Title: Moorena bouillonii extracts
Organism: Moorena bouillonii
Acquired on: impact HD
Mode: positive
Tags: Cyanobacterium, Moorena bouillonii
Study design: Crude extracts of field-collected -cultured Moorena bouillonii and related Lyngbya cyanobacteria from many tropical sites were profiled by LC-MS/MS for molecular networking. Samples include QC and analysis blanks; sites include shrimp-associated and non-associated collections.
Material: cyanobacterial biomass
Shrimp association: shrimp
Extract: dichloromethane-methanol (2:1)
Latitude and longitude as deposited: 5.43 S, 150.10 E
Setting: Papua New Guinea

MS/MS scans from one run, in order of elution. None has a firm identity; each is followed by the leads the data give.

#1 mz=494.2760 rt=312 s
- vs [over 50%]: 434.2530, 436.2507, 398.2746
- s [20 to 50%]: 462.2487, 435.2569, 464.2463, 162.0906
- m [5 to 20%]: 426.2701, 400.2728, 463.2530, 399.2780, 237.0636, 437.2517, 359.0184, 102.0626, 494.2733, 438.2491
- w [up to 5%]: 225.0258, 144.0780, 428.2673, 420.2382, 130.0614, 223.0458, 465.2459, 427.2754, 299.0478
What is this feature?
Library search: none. Formula: undetermined. Neutral losses: CH4O to 462.2487, C2H4O2 to 434.2530.

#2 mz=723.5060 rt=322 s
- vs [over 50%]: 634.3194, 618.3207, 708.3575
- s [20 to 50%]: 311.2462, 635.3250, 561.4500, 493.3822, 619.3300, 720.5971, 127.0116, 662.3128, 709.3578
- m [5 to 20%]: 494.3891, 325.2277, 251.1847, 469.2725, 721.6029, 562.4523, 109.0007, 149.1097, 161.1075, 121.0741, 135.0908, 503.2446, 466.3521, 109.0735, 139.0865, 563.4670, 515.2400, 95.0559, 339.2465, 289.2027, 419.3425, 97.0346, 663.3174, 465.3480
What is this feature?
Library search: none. Formula: undetermined. Fragments with one fitting formula: 161.1075 C10H13N2+, 139.0865 C7H11N2O+.

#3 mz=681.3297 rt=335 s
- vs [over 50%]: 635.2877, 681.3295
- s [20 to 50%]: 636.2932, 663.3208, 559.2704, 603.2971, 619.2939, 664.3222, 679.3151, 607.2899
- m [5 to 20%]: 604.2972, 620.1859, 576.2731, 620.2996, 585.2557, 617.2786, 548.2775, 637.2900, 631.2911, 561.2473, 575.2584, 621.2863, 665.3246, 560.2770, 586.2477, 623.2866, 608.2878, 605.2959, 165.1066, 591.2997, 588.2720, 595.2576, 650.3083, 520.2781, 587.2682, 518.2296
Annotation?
Likely formula C39H44N4O7 ([M+H]+, ion C39H45N4O7+).
Annotated peaks: 518.2296: C29H32N3O6+; 561.2473: C31H35N3O7+•; 588.2720: C33H38N3O7+ (C6H7N lost); 603.2971: C37H39N4O4+ (C2H6O3 lost); 605.2959: C33H41N4O7+ (C6H4 lost); 607.2899: C36H39N4O5+ (C3H6O2 lost); 623.2866: C36H39N4O6+ (C3H6O lost); 631.2911: C38H39N4O5+ (CH6O2 lost); 635.2877: C37H39N4O6+ (C2H6O lost); 681.3295: C39H45N4O7+ (precursor)

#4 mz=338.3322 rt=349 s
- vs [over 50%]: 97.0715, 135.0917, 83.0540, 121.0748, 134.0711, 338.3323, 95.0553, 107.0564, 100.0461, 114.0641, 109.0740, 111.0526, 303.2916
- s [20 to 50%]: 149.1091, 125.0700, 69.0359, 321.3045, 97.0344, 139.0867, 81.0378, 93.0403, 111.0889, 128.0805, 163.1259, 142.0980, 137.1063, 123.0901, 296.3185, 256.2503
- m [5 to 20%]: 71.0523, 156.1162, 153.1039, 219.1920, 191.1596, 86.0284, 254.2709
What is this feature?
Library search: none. Formula: undetermined. Neutral losses: NH3 to 321.3045. Fragments with one fitting formula: 135.0917 C8H11N2+, 134.0711 C7H8N3+.

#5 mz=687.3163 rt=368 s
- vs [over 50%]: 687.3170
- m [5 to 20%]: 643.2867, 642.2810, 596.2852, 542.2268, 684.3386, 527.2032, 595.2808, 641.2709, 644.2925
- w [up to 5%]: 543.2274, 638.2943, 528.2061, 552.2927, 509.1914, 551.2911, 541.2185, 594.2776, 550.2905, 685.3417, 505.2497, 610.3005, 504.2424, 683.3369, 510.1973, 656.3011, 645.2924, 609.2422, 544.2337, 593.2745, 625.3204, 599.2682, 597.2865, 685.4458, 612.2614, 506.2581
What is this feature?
Likely formula C39H44N4O6 ([M+Na]+, ion C39H44N4NaO6+). Class: Tetrapyrroles and derivatives. This ion alone may not settle the call.
Annotated peaks: 509.1914: C28H28N3NaO5+•; 541.2185: C29H32N3NaO6+•; 595.2808: C36H39N2O6+ (C3H5N2Na lost); 596.2852: C34H41N2NaO6+•; 641.2709: C37H38N4NaO5+ (C2H6O lost); 643.2867: C37H40N4NaO5+ (C2H4O lost); 687.3170: C39H44N4NaO6+ (precursor)

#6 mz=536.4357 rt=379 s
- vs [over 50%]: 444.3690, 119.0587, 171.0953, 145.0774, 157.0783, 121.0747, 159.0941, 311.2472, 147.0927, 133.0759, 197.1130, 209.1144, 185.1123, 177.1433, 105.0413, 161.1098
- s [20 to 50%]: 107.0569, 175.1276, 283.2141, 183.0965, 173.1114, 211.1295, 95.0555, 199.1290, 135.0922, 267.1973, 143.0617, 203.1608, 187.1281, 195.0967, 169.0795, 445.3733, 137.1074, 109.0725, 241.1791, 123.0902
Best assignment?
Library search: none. Formula: undetermined. Fragments with one fitting formula: 137.1074 C8H13N2+, 135.0922 C8H11N2+, 133.0759 C8H9N2+.

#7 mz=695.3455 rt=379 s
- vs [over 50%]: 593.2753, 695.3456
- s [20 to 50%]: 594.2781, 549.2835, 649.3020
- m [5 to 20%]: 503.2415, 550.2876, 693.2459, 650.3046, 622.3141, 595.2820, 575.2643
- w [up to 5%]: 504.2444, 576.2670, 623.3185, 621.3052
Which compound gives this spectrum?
Likely formula C40H46N4O7 ([M+H]+, ion C40H47N4O7+). A better scan would help confirm this.
Annotated peaks: 549.2835: C33H41O7+; 575.2643: C35H35N4O4+; 593.2753: C35H37N4O5+; 649.3020: C38H41N4O6+ (C2H6O lost); 695.3456: C40H47N4O7+ (precursor)

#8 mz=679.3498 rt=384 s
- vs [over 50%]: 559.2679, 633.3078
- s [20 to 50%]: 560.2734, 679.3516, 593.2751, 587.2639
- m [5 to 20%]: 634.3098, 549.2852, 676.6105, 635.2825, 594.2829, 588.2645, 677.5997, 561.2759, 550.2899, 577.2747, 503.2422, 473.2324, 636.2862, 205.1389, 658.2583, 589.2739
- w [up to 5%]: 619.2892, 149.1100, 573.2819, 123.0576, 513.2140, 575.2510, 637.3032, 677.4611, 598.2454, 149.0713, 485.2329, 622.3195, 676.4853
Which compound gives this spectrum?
Ion formula probably C40H47N4O6+.
Annotated peaks: 549.2852: C34H37N4O3+; 559.2679: C32H37N3O6+•; 593.2751: C35H37N4O5+ (C5H10O lost); 619.2892: C37H39N4O5+ (C3H8O lost); 633.3078: C38H41N4O5+ (C2H6O lost); 679.3516: C40H47N4O6+ (precursor)

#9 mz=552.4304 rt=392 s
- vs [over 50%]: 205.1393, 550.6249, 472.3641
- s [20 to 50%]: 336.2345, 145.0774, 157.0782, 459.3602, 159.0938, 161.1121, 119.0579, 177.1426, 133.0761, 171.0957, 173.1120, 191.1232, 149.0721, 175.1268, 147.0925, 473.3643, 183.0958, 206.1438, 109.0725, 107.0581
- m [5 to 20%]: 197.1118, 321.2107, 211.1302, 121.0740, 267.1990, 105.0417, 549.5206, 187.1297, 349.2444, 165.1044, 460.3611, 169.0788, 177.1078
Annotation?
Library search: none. Formula: undetermined. Fragments with one fitting formula: 133.0761 C8H9N2+.

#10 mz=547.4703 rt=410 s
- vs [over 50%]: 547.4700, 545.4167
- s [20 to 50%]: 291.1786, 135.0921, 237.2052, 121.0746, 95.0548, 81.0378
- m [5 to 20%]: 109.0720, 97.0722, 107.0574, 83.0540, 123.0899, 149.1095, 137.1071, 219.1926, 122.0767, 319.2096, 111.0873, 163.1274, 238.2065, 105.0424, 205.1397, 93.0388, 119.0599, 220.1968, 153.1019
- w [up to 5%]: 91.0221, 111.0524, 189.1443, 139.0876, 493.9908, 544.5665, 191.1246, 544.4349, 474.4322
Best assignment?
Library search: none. Formula: undetermined. Fragments with one fitting formula: 153.1019 C8H13N2O+, 137.1071 C8H13N2+, 135.0921 C8H11N2+, 119.0599 C7H7N2+.

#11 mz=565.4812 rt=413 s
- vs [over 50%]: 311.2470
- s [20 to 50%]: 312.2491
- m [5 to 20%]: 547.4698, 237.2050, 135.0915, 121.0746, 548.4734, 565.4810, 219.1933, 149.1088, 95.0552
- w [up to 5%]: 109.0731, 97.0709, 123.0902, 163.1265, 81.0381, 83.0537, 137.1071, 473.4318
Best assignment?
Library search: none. Formula: undetermined. Neutral losses: H2O to 547.4698. Fragments with one fitting formula: 135.0915 C8H11N2+.

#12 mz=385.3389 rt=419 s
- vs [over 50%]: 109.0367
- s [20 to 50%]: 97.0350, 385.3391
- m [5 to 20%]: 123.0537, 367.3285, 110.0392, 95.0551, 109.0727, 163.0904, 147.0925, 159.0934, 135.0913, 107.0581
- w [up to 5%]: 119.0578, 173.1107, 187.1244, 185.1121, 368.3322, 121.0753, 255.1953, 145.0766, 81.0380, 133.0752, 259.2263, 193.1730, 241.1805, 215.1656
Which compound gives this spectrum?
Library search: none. Formula: undetermined. Neutral losses: H2O to 367.3285. Fragments with one fitting formula: 135.0913 C8H11N2+.

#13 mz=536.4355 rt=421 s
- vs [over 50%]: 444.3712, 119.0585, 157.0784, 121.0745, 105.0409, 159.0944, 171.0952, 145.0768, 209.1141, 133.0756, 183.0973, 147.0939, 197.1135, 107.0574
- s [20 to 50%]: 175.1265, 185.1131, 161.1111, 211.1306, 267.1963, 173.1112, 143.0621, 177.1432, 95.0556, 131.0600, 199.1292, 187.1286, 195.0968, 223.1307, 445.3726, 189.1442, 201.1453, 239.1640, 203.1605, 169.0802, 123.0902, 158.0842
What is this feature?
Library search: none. Formula: undetermined. Fragments with one fitting formula: 133.0756 C8H9N2+, 131.0600 C8H7N2+.

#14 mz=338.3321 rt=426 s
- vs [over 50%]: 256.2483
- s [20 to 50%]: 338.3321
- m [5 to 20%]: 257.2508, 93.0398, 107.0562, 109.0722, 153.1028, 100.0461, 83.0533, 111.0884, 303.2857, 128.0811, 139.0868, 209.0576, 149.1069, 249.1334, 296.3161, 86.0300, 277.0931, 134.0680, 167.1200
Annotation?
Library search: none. Formula: undetermined.

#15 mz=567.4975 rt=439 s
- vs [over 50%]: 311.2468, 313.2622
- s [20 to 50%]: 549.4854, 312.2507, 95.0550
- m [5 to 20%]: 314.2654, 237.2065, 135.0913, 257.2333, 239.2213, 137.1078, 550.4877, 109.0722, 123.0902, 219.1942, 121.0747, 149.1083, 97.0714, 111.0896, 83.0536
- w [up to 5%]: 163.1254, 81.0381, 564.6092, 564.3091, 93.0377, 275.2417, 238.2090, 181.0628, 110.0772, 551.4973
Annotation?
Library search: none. Formula: undetermined. Neutral losses: H2O to 549.4854. Fragments with one fitting formula: 137.1078 C8H13N2+, 135.0913 C8H11N2+.

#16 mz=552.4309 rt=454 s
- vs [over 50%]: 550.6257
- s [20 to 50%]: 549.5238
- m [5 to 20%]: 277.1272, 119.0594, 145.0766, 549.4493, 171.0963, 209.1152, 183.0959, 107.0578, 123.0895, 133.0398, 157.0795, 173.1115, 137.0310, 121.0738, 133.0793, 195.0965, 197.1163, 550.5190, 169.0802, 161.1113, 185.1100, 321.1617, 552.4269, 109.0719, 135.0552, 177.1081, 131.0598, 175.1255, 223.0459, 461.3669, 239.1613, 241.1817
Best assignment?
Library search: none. Formula: undetermined. Fragments with one fitting formula: 145.0766 C9H9N2+, 131.0598 C8H7N2+.

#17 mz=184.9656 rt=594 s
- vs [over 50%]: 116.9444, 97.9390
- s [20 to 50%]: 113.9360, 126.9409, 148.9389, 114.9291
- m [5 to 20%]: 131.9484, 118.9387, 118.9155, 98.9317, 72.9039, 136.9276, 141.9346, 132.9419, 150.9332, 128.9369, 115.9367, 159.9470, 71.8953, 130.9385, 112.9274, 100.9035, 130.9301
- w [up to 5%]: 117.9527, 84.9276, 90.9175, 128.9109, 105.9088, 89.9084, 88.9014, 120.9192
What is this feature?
Likely inorganic or metal-containing ion.
